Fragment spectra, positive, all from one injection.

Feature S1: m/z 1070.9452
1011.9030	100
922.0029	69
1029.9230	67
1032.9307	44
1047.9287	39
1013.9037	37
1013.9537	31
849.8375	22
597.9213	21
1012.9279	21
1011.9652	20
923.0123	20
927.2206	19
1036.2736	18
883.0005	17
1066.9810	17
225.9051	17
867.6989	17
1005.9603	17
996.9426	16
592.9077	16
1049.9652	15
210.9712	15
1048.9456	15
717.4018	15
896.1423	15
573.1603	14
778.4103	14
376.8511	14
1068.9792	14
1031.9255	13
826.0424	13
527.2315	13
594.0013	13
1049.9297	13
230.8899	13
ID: Mass differences fit C2H2O3 to 996.9426. tR 12.4 min.

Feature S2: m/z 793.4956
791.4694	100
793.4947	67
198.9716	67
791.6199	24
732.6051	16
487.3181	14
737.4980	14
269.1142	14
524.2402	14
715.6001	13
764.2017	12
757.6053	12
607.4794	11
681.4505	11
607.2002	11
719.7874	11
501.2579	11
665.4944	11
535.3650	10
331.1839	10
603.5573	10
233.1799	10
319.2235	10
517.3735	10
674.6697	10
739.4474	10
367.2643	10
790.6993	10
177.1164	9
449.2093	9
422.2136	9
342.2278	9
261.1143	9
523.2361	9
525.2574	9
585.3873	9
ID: Best ion formula, uncertain: C42H75NaO10P+. Another ion of the same compound would help confirm this. tR 11.9 min.

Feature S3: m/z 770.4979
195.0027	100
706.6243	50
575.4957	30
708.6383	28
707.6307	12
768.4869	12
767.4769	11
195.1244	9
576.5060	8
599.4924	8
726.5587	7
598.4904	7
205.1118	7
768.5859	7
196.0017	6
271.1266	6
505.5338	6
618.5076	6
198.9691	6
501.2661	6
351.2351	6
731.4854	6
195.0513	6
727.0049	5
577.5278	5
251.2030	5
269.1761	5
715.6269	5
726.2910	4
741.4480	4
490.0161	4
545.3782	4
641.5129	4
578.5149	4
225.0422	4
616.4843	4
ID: Best ion formula, uncertain: C40H75NaO10P+. tR 11.6 min.

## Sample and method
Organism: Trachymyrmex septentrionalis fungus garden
Mass spectrometer: maXis
Material: fungus garden
Extract: dichloromethane/methanol
Method: C18 reversed phase, ESI, maXis Q-TOF
Dataset: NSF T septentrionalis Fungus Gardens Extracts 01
